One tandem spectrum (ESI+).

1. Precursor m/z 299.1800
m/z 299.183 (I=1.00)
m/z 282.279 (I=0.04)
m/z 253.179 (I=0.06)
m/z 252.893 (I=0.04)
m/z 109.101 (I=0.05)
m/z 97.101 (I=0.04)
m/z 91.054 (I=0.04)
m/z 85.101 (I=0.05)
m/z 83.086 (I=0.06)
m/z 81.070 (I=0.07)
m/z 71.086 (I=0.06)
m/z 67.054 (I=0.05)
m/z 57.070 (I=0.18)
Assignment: Fragments with one fitting formula: 109.101 C8H13+, 97.101 C7H13+, 91.054 C7H7+, 85.101 C6H13+, 83.086 C6H11+, 81.070 C6H9+, 71.086 C5H11+, 67.054 C5H7+, 57.070 C4H9+. Possible markers: 91.054 (benzyl or tropylium). Observed at 156 s.

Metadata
Acquired on: Q Exactive
Study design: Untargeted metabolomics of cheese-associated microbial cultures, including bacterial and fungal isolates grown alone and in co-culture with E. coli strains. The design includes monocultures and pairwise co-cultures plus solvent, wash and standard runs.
Method: C18 RP-UHPLC positive, Q Exactive
Run type: blank
Project: cheese cultures - Jan 2018
Tags: cheese, bacteria, fungi, untargeted
